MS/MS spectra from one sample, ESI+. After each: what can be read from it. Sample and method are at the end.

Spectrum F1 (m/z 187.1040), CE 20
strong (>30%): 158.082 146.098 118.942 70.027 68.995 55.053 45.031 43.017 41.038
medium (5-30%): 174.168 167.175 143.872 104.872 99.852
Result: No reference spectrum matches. Formula: undetermined. Small ions: 70.027 C3H4NO+. Observed at 3.9 min.

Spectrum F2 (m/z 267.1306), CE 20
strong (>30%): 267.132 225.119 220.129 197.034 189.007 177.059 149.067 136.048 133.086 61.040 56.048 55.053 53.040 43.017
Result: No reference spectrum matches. Formula: undetermined. Neutral losses: C2H2O to 225.119. Small ions: 56.048 C3H6N+, 55.053 C4H7+, 53.040 C4H5+, 43.017 C2H3O+. Observed at 3.9 min.

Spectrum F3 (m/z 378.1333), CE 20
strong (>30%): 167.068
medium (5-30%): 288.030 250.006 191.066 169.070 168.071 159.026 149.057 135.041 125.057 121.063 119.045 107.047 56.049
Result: Tentative composition C15H24NO10+. This scan alone may not settle the call. Observed at 3.8 min.
Assigned peaks: 107.047 C7H7O+; 121.063 C8H9O+; 149.057 C9H9O2+; 159.026 C6H7O5+; 167.068 C9H11O3+

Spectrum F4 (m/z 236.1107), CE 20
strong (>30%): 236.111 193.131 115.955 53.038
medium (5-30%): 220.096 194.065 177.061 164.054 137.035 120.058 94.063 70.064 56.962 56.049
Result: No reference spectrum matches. Formula: undetermined. Neutral losses: C3H6 to 194.065, C6H12O6 to 56.049. Small ions: 70.064 C4H8N+, 56.049 C3H6N+. Commonly read as 70.064 (proline immonium), though other structures fit. Observed at 3.8 min.

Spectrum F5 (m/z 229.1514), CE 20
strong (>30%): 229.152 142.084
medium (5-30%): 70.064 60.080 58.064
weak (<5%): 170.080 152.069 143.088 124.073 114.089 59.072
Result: [M]+ of C11H21N2O3; best candidate, uncertain: Tmap, CC(C(=O)N1CCCC1C(=O)[O-])[N+](C)(C)C. Likely class: Carboxylic acids and derivatives. Observed at 3.9 min.
Assigned peaks: 58.064 C3H8N+; 60.080 C3H10N+; 70.064 C4H8N+; 114.089 C6H12NO+; 124.073 C7H10NO+; 142.084 C7H12NO2+; 152.069 C8H10NO2+; 170.080 C8H12NO3+; 229.152 C11H21N2O3+ (precursor)
Chance of each structure for C11H20N2O3 [M]+: 0.69 Tmap, CC(C(=O)N1CCCC1C(=O)[O-])[N+](C)(C)C; 0.31 not listed

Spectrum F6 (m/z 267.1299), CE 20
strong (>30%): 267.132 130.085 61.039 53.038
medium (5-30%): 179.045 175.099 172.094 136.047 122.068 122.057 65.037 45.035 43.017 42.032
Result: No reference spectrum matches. Formula candidates: C13H19N2O4+, score 0.14. Small ions: 45.035 C2H5O+, 43.017 C2H3O+, 42.032 C2H4N+. Observed at 3.9 min.

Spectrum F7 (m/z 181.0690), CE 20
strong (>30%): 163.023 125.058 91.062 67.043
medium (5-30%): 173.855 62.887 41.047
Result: Tentative composition C7H9N4O2+. This scan alone may not settle the call. Observed at 3.9 min.

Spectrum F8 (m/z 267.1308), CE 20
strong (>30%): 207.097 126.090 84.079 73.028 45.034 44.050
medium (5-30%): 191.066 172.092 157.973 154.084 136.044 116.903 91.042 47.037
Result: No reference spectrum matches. Formula: undetermined. Small ions: 84.079 C5H10N+, 73.028 C3H5O2+, 45.034 C2H5O+, 44.050 C2H6N+. Commonly read as 84.079 (lysine or pipecolate immonium), though other structures fit. Observed at 3.9 min.

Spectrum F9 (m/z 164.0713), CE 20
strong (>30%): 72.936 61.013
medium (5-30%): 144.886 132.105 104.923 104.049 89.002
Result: The ion is C6H14NO2S+. This scan alone may not settle the call. Much of the strong signal is not assigned to this ion. Observed at 3.9 min.

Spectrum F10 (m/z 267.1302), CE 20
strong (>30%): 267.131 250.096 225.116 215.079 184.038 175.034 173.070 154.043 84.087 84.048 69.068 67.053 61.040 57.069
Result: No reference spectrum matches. Formula: undetermined. Small ions: 69.068 C5H9+, 57.069 C4H9+. Observed at 3.8 min.

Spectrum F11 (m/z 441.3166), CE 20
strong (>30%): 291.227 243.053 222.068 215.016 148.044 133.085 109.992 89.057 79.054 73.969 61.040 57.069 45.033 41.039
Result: Tentative composition C25H45O6+. Much of the strong signal is not assigned to this ion. Observed at 3.8 min.

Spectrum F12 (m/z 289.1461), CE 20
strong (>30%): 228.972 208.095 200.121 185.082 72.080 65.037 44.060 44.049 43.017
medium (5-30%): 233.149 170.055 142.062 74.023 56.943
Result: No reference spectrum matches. Formula: undetermined. Small ions: 74.023 C2H4NO2+, 72.080 C4H10N+, 44.049 C2H6N+, 43.017 C2H3O+. Observed at 3.9 min.

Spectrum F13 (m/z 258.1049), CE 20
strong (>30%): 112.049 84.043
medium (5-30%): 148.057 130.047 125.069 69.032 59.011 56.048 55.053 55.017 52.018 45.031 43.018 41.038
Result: Tentative composition C10H16N3O5+. This scan alone may not settle the call. Observed at 3.8 min.
Assigned peaks: 41.038 C3H5+; 43.018 C2H3O+; 52.018 C3H2N+; 55.017 C3H3O+; 55.053 C4H7+; 56.048 C3H6N+; 69.032 C4H5O+; 84.043 C4H6NO+; 112.049 C4H6N3O+; 125.069 C6H9N2O+

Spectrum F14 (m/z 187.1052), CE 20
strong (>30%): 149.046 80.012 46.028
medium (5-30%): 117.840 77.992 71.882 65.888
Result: Ion C8H15N2O3+, likely [M+H]+ of C8H14N2O3; structure open. This scan alone may not settle the call. Observed at 3.9 min.
Assigned peaks: 46.028 CH4NO+; 80.012 C4H2NO+

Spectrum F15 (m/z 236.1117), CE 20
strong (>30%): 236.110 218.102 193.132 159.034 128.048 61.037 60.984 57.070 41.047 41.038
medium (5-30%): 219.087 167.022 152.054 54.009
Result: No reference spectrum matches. Formula: undetermined. Neutral losses: NH3 to 219.087, H2O to 218.102. Small ions: 57.070 C4H9+, 41.038 C3H5+. Observed at 3.9 min.

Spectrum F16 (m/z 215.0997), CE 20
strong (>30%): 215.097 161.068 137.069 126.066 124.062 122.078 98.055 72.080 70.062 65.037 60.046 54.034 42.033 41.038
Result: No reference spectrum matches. Formula: undetermined. Neutral losses: 3 H2O to 161.068. Small ions: 72.080 C4H10N+, 42.033 C2H4N+, 41.038 C3H5+. Observed at 3.9 min.

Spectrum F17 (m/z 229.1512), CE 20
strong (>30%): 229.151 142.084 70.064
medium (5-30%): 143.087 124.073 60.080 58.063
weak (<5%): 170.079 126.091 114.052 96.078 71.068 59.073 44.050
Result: [M]+ of C11H21N2O3; best candidate, uncertain: Tmap, CC(C(=O)N1CCCC1C(=O)[O-])[N+](C)(C)C. Likely class: Carboxylic acids and derivatives. Observed at 3.9 min.
Assigned peaks: 44.050 C2H6N+; 58.063 C3H8N+; 60.080 C3H10N+; 70.064 C4H8N+; 96.078 C6H10N+; 126.091 C7H12NO+; 142.084 C7H12NO2+; 170.079 C8H12NO3+; 229.151 C11H21N2O3+ (precursor)
Chance of each structure for C11H20N2O3 [M]+: 0.69 Tmap, CC(C(=O)N1CCCC1C(=O)[O-])[N+](C)(C)C; 0.31 not listed

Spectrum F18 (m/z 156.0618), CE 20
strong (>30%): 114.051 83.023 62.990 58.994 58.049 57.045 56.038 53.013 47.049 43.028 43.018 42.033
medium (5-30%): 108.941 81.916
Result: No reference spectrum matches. Formula: undetermined. Neutral losses: C2H2O to 114.051. Small ions: 83.023 C3H3N2O+, 47.049 C2H7O+, 43.018 C2H3O+, 42.033 C2H4N+. Observed at 3.9 min.

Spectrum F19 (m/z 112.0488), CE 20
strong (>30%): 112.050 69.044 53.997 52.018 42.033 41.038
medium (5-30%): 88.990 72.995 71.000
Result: Ion C4H6N3O+, likely [M+H]+ of C4H5N3O; structure open. Observed at 3.8 min.
Assigned peaks: 41.038 C3H5+; 42.033 C2H4N+; 52.018 C3H2N+; 53.997 C2NO+; 69.044 C3H5N2+; 112.050 C4H6N3O+ (precursor)
Chance of each structure for C4H5N3O [M+H]+: 0.34 Cytosine, N=c1ccnc(O)[nH]1; 0.66 not listed

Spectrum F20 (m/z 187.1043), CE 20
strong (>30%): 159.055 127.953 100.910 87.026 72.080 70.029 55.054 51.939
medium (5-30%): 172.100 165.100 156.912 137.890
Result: The ion is C8H15N2O3+. This scan alone may not settle the call. Much of the strong signal is not assigned to this ion. Observed at 3.8 min.

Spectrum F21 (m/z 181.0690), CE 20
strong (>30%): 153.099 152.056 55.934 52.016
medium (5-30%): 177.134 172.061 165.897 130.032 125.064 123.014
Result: Tentative composition C7H9N4O2+. This scan alone may not settle the call. Much of the strong signal is not assigned to this ion. Observed at 3.8 min.

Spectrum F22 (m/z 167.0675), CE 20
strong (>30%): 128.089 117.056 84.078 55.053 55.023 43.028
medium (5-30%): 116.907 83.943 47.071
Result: Tentative composition C9H11O3+. This scan alone may not settle the call. Much of the strong signal is not assigned to this ion. Observed at 3.9 min.

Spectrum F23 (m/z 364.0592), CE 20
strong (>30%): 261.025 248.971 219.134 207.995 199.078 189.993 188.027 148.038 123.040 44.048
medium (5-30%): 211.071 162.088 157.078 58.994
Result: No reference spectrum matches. Formula: undetermined. Neutral losses: C6H8O6 to 188.027. Small ions: 44.048 C2H6N+. Observed at 3.8 min.

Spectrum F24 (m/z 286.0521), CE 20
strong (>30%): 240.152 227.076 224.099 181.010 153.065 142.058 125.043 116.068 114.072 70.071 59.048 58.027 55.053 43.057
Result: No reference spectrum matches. Formula: undetermined. Small ions: 116.068 C5H10NO2+, 59.048 C3H7O+, 58.027 C2H4NO+, 55.053 C4H7+. Observed at 3.8 min.

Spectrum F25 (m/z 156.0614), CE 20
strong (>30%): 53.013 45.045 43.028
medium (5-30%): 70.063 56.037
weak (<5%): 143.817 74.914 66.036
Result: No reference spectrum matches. Formula: undetermined. Neutral losses: C3H2O3 to 70.063. Small ions: 70.063 C4H8N+. Commonly read as 70.063 (proline immonium), though other structures fit. Observed at 3.9 min.

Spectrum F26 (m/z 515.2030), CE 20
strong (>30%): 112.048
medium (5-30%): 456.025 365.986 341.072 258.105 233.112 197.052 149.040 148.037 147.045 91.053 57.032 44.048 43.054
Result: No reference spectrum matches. Formula: undetermined. Small ions: 57.032 C3H5O+, 44.048 C2H6N+, 43.054 C3H7+. Observed at 3.8 min.

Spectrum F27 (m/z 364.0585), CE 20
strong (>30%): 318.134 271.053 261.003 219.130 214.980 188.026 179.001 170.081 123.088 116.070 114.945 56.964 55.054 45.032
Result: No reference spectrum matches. Formula: undetermined. Neutral losses: C6H8O6 to 188.026. Small ions: 116.070 C5H10NO2+, 55.054 C4H7+, 45.032 C2H5O+. Observed at 3.9 min.

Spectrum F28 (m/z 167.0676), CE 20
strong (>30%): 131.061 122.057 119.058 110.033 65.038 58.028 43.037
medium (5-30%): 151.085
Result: Tentative composition C9H11O3+. This scan alone may not settle the call. Much of the strong signal is not assigned to this ion. Observed at 3.8 min.

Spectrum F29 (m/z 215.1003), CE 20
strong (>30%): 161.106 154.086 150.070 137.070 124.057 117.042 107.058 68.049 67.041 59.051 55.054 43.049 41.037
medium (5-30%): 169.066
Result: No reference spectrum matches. Formula: undetermined. Small ions: 55.054 C4H7+, 41.037 C3H5+. Observed at 3.9 min.

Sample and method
Organism or sample type: Homo sapiens
Instrument: Bruker TIMS tof MS
Material: urine
Extract: FASP filtrate
Run details: factor: Metabolite peak Area; chromatography: Reversed phase; Bruker Intensity Solo 1.8 C18-2 (2.1 × 100 mm 1.8 μm 90 Å); sample source: Urine
Study: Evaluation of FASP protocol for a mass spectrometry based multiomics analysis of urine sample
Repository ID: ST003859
